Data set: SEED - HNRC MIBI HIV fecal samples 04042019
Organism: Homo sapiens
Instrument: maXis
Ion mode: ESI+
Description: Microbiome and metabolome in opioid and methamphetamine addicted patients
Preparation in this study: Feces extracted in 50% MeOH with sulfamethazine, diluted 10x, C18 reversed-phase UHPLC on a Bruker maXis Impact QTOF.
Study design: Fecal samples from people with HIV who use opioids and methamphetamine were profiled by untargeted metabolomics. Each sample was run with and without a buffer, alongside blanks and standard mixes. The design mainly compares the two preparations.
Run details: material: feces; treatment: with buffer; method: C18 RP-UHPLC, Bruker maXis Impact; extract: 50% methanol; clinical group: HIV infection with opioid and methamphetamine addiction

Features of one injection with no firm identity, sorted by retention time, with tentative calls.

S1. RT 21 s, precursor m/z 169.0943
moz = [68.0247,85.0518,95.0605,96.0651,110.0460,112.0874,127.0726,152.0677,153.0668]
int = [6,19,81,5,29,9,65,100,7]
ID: Ion formula probably C4H9N8+. This spectrum alone may not be enough to confirm it.
Ranked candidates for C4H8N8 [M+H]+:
  2-(4,6-diamino-1,3,5-triazin-2-yl)guanidine, NC(N)=Nc1nc(N)nc(N)n1 (47%)
  not listed (53%)

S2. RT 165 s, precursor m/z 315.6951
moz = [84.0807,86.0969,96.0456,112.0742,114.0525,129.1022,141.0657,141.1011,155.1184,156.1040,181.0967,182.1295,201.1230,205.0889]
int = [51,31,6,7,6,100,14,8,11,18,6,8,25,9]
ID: Low-mass fragments fit 84.0807 C5H10N+. Commonly read as 84.0807 (lysine or pipecolate immonium), though other structures fit.

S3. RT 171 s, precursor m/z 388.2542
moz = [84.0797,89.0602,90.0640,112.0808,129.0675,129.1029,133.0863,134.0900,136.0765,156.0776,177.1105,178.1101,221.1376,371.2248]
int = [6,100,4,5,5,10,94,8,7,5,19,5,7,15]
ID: [M+NH4]+ of C16H34O9, probably Octaethylene glycol, OCCOCCOCCOCCOCCOCCOCCOCCO. Class: Organooxygen compounds. A better scan would help confirm this.
Peak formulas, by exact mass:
  133.0863: C6H13O3+
  89.0602: C4H9O2+
Ranked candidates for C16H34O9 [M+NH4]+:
  Octaethylene glycol, OCCOCCOCCOCCOCCOCCOCCOCCO (82%)
  not listed (18%)

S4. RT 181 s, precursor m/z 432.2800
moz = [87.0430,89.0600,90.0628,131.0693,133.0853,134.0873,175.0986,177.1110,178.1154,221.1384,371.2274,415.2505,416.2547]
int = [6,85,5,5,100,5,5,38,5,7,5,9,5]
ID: [M+NH4]+ of C18H38O10, probably Nonaethylene glycol, OCCOCCOCCOCCOCCOCCOCCOCCOCCO. Class: Organooxygen compounds.
Peak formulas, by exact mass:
  371.2274: C16H35O9+ (C2H7NO lost)
  221.1384: C10H21O5+
  177.1110: C8H17O4+
  133.0853: C6H13O3+
  131.0693: C6H11O3+
  89.0600: C4H9O2+
  87.0430: C4H7O2+
Ranked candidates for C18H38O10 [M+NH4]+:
  Nonaethylene glycol, OCCOCCOCCOCCOCCOCCOCCOCCOCCO (86%)
  not listed (14%)

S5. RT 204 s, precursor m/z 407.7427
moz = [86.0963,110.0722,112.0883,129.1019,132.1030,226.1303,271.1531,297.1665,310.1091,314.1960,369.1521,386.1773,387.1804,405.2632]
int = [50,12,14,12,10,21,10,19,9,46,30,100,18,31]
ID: Low-mass fragments fit 129.1019 C6H13N2O+, 86.0963 C5H12N+. Commonly read as 86.0963 (leucine or isoleucine immonium), though other structures fit.

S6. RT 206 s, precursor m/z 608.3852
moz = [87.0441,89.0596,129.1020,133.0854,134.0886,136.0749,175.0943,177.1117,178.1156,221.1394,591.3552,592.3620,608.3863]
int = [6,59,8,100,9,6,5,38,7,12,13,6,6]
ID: [M+NH4]+ of C26H54O14, probably HO-PEG13-OH, OCCOCCOCCOCCOCCOCCOCCOCCOCCOCCOCCOCCOCCO. Class: Organooxygen compounds.
Peak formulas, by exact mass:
  608.3863: precursor
  177.1117: C8H17O4+
  133.0854: C6H13O3+
  89.0596: C4H9O2+
  87.0441: C4H7O2+
Ranked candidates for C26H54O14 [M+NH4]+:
  HO-PEG13-OH, OCCOCCOCCOCCOCCOCCOCCOCCOCCOCCOCCOCCOCCO (84%)
  not listed (16%)

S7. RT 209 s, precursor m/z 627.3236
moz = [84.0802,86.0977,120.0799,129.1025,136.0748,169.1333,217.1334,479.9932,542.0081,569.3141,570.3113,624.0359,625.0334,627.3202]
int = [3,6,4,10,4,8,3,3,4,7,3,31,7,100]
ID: Low-mass fragments fit 169.1333 C9H17N2O+, 84.0802 C5H10N+.

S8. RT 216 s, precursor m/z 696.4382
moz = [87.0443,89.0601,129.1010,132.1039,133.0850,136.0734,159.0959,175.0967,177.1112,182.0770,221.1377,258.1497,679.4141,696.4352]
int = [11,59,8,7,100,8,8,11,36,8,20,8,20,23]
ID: [M+NH4]+ of C30H62O16, probably HO-PEG15-OH, OCCOCCOCCOCCOCCOCCOCCOCCOCCOCCOCCOCCOCCOCCOCCO. Class: Organooxygen compounds.
Peak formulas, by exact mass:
  696.4352: precursor
  221.1377: C10H21O5+
  177.1112: C8H17O4+
  175.0967: C8H15O4+
  133.0850: C6H13O3+
  89.0601: C4H9O2+
  87.0443: C4H7O2+
Ranked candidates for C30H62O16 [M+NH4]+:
  HO-PEG15-OH, OCCOCCOCCOCCOCCOCCOCCOCCOCCOCCOCCOCCOCCOCCOCCO (72%)
  not listed (28%)

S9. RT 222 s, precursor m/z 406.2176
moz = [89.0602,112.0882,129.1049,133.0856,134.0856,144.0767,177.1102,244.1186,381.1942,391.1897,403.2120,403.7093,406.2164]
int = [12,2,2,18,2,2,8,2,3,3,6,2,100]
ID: Low-mass fragments fit 144.0767 C5H10N3O2+, 133.0856 C6H13O3+. Commonly read as 133.0856 (polyethylene glycol unit), though other structures fit.

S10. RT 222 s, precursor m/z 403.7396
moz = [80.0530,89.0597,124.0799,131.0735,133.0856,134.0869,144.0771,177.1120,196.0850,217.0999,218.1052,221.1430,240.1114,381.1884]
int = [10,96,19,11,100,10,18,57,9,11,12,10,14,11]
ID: Low-mass fragments fit 133.0856 C6H13O3+, 89.0597 C4H9O2+. Commonly read as 133.0856 (polyethylene glycol unit), 89.0597 (polyethylene glycol unit), though other structures fit.

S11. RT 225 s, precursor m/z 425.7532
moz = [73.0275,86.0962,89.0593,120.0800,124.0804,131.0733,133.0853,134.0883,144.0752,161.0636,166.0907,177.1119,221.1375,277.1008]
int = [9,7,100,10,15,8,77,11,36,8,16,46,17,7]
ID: Low-mass fragments fit 133.0853 C6H13O3+, 89.0593 C4H9O2+, 86.0962 C5H12N+. Commonly read as 133.0853 (polyethylene glycol unit), 89.0593 (polyethylene glycol unit), though other structures fit.

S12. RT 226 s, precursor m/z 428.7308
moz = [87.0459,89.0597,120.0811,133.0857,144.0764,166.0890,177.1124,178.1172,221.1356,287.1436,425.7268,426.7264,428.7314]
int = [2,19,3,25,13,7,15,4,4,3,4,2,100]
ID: Low-mass fragments fit 144.0764 C5H10N3O2+, 133.0857 C6H13O3+, 89.0597 C4H9O2+. Commonly read as 133.0857 (polyethylene glycol unit), 89.0597 (polyethylene glycol unit), though other structures fit.

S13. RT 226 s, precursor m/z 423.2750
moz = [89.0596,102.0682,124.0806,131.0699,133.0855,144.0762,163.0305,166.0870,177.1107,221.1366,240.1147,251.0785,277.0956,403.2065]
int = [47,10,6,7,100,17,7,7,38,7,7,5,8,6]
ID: Low-mass fragments fit 144.0762 C5H10N3O2+, 133.0855 C6H13O3+, 131.0699 C6H11O3+, 89.0596 C4H9O2+. Commonly read as 133.0855 (polyethylene glycol unit), 89.0596 (polyethylene glycol unit), though other structures fit.

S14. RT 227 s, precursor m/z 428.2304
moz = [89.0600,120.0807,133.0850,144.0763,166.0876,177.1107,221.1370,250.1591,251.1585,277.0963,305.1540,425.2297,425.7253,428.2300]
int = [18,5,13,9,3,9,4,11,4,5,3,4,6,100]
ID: Low-mass fragments fit 144.0763 C5H10N3O2+, 120.0807 C8H10N+, 89.0600 C4H9O2+. Commonly read as 120.0807 (phenylalanine immonium), 89.0600 (polyethylene glycol unit), though other structures fit.

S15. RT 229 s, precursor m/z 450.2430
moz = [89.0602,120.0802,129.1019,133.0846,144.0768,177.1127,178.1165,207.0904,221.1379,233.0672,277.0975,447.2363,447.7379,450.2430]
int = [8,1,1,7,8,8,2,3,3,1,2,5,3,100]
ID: Low-mass fragments fit 144.0768 C5H10N3O2+, 129.1019 C6H13N2O+, 120.0802 C8H10N+. Commonly read as 120.0802 (phenylalanine immonium), though other structures fit.

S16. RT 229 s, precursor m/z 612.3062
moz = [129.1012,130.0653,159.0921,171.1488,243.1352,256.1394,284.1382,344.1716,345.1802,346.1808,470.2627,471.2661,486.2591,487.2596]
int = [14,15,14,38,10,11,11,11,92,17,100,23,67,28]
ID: Low-mass fragments fit 171.1488 C9H19N2O+, 130.0653 C9H8N+. Commonly read as 130.0653 (indole methylene), though other structures fit.

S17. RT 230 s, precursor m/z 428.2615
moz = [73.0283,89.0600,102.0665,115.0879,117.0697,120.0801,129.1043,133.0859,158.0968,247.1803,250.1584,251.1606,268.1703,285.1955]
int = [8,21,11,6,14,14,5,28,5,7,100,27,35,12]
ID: Low-mass fragments fit 133.0859 C6H13O3+, 120.0801 C8H10N+, 117.0697 C9H9+, 73.0283 C3H5O2+. Commonly read as 133.0859 (polyethylene glycol unit), though other structures fit.

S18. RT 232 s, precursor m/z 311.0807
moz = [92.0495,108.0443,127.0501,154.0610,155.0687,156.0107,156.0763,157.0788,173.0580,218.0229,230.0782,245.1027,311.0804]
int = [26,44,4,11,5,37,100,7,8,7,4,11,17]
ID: [M+H]+ of C12H14N4O4S, probably Sulfadimethoxine, COc1cc(NS(=O)(=O)c2ccc(N)cc2)nc(OC)n1. Class: Benzene and substituted derivatives.
Peak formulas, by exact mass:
  311.0804: precursor
  245.1027: C12H13N4O2+ (H2O2S lost)
  218.0229: C6H8N3O4S+ (C6H7N lost)
  156.0763: C6H10N3O2+ (C6H5NO2S lost)
  156.0107: C6H6NO2S+ (C6H9N3O2 lost)
  154.0610: C6H8N3O2+ (C6H7NO2S lost)
  127.0501: C5H7N2O2+ (C7H8N2O2S lost)
  108.0443: C6H6NO+
  92.0495: C6H6N+
Ranked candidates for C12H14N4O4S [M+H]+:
  Sulfadimethoxine, COc1cc(NS(=O)(=O)c2ccc(N)cc2)nc(OC)n1 (79%)
  sulphamoprine, COc1cc(OC)nc(NS(=O)(=O)c2ccc(N)cc2)n1 (9%)
  Sulfadoxine, COc1ncnc(NS(=O)(=O)c2ccc(N)cc2)c1OC (5%)
  not listed (7%)

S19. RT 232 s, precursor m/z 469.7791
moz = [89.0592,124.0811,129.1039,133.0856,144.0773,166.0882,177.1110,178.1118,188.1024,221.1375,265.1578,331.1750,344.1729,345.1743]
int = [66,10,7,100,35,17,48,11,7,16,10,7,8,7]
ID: Low-mass fragments fit 133.0856 C6H13O3+, 89.0592 C4H9O2+. Commonly read as 133.0856 (polyethylene glycol unit), 89.0592 (polyethylene glycol unit), though other structures fit.

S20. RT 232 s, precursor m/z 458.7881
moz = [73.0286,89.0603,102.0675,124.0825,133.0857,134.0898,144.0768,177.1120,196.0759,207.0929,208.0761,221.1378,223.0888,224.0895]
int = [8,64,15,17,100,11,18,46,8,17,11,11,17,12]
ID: Low-mass fragments fit 144.0768 C5H10N3O2+, 133.0857 C6H13O3+, 73.0286 C3H5O2+. Commonly read as 133.0857 (polyethylene glycol unit), though other structures fit.

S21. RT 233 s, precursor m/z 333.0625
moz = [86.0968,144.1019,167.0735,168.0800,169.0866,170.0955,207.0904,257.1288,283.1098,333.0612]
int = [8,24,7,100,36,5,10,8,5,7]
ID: Ion formula C12H14N4NaO4S+; adduct and structure open. This ion alone may not settle the call.

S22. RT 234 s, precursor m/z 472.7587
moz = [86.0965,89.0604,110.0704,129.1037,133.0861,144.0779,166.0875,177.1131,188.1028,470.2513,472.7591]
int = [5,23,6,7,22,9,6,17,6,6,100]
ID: Low-mass fragments fit 133.0861 C6H13O3+, 86.0965 C5H12N+. Commonly read as 133.0861 (polyethylene glycol unit), 86.0965 (leucine or isoleucine immonium), though other structures fit.

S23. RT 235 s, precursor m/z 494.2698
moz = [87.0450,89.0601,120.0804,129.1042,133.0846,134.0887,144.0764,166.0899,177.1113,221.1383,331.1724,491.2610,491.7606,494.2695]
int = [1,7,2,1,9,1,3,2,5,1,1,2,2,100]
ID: Low-mass fragments fit 144.0764 C5H10N3O2+, 120.0804 C8H10N+. Commonly read as 120.0804 (phenylalanine immonium), though other structures fit.

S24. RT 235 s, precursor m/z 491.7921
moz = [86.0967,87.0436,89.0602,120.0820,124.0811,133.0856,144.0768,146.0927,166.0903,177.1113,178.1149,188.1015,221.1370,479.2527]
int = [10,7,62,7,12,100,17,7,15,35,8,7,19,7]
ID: Low-mass fragments fit 144.0768 C5H10N3O2+, 133.0856 C6H13O3+, 87.0436 C4H7O2+, 86.0967 C5H12N+. Commonly read as 133.0856 (polyethylene glycol unit), though other structures fit.

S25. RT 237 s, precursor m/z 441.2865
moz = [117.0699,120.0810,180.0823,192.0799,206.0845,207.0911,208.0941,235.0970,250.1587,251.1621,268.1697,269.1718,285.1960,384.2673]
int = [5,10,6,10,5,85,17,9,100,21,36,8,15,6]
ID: Ion C25H37N4O3+, likely [M+H]+ of C25H36N4O3; structure open. Class: Carboxylic acids and derivatives.
Peak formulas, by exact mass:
  285.1960: C18H25N2O+ (C7H12N2O2 lost)
  268.1697: C18H22NO+ (C7H15N3O2 lost)
  250.1587: C18H20N+ (C7H17N3O3 lost)
  235.0970: C14H11N4+
  207.0911: C14H11N2+
  192.0799: C14H10N+
  120.0810: C8H10N+
  117.0699: C9H9+
Ranked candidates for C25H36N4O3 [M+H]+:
  CNC(=O)NC(C(=O)NC(Cc1ccccc1)CC(O)C(N)Cc1ccccc1)C(C)C (in silico) (17%)
  not listed (83%)

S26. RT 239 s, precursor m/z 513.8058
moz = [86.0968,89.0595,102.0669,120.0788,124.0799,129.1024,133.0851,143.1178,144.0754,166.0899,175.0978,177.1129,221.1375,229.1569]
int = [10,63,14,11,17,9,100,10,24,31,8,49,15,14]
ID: Low-mass fragments fit 143.1178 C7H15N2O+, 129.1024 C6H13N2O+, 89.0595 C4H9O2+. Commonly read as 89.0595 (polyethylene glycol unit), though other structures fit.

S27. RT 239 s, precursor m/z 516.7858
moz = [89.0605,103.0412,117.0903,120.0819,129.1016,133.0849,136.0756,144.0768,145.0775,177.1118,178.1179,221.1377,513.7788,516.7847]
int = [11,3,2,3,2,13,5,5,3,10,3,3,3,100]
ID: Low-mass fragments fit 144.0768 C5H10N3O2+, 136.0756 C8H10NO+, 129.1016 C6H13N2O+, 117.0903 C6H13O2+. Commonly read as 136.0756 (tyrosine immonium), though other structures fit.

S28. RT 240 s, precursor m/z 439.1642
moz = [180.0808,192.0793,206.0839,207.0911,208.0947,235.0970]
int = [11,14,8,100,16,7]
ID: [M+H]+ of C22H23ClN6O2; a weak lead is CC(O)CCc1nc(Cl)c(CO)n1Cc1ccc(-c2ccccc2-c2nn[nH]n2)cc1 or something close to it.
Peak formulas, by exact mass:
  235.0970: C14H11N4+
  207.0911: C14H11N2+
  180.0808: C13H10N+
Ranked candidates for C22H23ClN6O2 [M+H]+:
  CC(O)CCc1nc(Cl)c(CO)n1Cc1ccc(-c2ccccc2-c2nn[nH]n2)cc1 (41%)
  CCCC(O)c1nc(Cl)c(CO)n1Cc1ccc(-c2ccccc2-c2nn[nH]n2)cc1 (6%)
  not listed (53%)

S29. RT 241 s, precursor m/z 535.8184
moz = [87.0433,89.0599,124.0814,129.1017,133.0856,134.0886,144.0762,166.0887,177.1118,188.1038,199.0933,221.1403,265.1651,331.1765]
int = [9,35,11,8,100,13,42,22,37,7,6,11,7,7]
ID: Low-mass fragments fit 144.0762 C5H10N3O2+, 133.0856 C6H13O3+, 129.1017 C6H13N2O+, 89.0599 C4H9O2+. Commonly read as 133.0856 (polyethylene glycol unit), 89.0599 (polyethylene glycol unit), though other structures fit.
